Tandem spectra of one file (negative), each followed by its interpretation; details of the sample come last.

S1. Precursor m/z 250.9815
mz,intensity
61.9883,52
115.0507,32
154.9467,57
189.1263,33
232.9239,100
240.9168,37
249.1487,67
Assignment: Likely inorganic or metal-containing ion. This scan alone may not settle the call. Observed at 13.8 min. Energy setting: 30.

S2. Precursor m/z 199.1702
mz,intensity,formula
59.0138,100,C2H3O2- (loss of C10H20)
61.9883,1,
87.0087,1,
103.0038,1,
103.9765,2,
112.9857,1,
118.9420,1,
125.0969,2,
155.1081,2,
157.0354,8,
159.0150,6,
199.1702,18,C12H23O2- (precursor)
Assignment: Likely formula C12H24O2 ([M-H]-, ion C12H23O2-). Observed at 13.8 min. Energy setting: 30.

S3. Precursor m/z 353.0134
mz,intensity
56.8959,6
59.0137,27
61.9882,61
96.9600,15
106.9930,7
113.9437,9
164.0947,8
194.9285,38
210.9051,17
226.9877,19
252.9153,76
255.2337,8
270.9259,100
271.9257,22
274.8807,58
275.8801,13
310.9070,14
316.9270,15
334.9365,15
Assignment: Likely inorganic or metal-containing ion. Observed at 13.9 min. Energy setting: 30.

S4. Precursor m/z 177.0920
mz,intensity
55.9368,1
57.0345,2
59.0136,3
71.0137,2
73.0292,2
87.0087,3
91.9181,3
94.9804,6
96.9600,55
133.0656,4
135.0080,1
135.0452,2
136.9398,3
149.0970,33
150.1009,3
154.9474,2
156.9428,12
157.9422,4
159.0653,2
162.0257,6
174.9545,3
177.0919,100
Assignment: Likely formula C11H14O2 ([M-H]-, ion C11H13O2-). Observed at 13.9 min. Energy setting: 30.

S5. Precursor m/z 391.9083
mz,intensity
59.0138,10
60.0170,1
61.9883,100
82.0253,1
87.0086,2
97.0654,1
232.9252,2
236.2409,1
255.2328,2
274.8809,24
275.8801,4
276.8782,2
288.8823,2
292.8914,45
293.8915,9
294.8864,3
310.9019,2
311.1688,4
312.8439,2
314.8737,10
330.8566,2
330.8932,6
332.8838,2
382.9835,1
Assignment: Likely inorganic or metal-containing ion. Observed at 13.9 min. Energy setting: 30.

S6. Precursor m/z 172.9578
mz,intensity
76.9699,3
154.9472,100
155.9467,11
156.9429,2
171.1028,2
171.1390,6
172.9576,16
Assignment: Precursor loses H2O to 154.9472. Tentative formulas, best first: C5H2ClN2OS- 0.65. The first would be C5H3ClN2OS as [M-H]-. Observed at 13.9 min. Energy setting: 30.

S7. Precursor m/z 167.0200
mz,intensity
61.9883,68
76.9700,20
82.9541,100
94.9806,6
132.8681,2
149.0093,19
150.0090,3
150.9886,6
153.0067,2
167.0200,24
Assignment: Likely magnesium adduct ion: MgC3H10NO3Cl-. Observed at 13.9 min. Energy setting: 30.

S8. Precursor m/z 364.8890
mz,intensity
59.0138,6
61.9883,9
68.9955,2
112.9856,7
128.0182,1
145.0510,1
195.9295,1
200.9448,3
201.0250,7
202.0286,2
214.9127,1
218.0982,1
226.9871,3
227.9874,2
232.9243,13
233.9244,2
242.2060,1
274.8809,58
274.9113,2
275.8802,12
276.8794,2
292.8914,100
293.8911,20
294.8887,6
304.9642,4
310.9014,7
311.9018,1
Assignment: Likely inorganic or metal-containing ion. Observed at 13.9 min. Energy setting: 30.

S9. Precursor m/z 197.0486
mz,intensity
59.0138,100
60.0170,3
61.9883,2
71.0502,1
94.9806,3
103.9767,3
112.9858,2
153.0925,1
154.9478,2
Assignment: By mass alone: 59.0138 C2H3O2-. Tentative formulas, best first: C6H13O5S- 0.82; C8H10N2O2P- 0.18. The first would be C6H14O5S as [M-H]-. Observed at 13.9 min. Energy setting: 30.

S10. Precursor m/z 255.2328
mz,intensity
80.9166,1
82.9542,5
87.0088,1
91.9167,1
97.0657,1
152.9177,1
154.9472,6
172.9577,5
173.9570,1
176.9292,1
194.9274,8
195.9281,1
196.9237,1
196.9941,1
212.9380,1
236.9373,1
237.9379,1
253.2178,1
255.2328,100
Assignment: Ion formula C16H31O2-; adduct and structure open. Observed at 13.9 min. Energy setting: 30.

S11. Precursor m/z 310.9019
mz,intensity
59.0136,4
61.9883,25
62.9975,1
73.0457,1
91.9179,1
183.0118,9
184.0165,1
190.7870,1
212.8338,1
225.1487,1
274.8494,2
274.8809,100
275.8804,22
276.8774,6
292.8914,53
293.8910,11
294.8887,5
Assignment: Likely inorganic or metal-containing ion. The spectrum may be mixed. Observed at 13.9 min. Energy setting: 30.

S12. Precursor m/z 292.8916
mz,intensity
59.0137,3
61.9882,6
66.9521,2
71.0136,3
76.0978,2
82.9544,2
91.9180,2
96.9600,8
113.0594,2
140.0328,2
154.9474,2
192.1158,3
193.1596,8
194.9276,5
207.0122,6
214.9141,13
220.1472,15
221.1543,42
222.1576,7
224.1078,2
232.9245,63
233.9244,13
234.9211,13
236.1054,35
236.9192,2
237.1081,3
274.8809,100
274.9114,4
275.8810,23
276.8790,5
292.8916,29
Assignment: Likely inorganic or metal-containing ion. Observed at 13.9 min. Energy setting: 30.

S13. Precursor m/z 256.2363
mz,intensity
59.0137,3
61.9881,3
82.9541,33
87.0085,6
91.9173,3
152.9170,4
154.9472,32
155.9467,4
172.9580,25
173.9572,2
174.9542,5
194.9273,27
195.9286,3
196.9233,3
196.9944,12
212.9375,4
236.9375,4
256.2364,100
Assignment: Ion formula C16H31O2-; adduct and structure open. What was isolated is the M+1 isotope of that ion. Observed at 13.9 min. Energy setting: 30.

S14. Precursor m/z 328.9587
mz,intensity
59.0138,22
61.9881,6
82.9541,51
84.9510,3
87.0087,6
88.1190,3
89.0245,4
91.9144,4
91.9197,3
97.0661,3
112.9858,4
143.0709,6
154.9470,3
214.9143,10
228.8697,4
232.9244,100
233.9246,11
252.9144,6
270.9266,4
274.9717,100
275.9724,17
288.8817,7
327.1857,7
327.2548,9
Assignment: Likely inorganic or metal-containing ion. Observed at 13.9 min. Energy setting: 30.

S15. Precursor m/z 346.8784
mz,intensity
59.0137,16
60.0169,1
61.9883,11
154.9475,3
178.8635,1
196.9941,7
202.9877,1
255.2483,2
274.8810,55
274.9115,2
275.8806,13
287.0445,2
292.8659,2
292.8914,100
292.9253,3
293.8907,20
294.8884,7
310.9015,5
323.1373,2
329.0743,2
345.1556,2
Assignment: Likely inorganic or metal-containing ion. Observed at 13.9 min. Energy setting: 30.

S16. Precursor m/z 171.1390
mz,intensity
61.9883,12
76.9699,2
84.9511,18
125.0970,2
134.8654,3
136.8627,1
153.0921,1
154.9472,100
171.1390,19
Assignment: Ion formula C10H19O2-; adduct and structure open. Much of the strong signal is not assigned to this ion. Observed at 13.9 min. Energy setting: 30.

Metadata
Sample origin: Homo sapiens
MS platform: Thermo Q Exactive Orbitrap
Preparation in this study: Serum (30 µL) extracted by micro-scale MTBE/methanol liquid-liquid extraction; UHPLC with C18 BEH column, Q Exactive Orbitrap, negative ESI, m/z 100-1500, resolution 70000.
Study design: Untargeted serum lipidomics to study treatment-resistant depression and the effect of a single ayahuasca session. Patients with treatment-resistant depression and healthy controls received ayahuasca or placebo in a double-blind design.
Material: blood serum
Treatment: ayahuasca
Clinical group: healthy control
Sample: sample source: Blood serum
Project: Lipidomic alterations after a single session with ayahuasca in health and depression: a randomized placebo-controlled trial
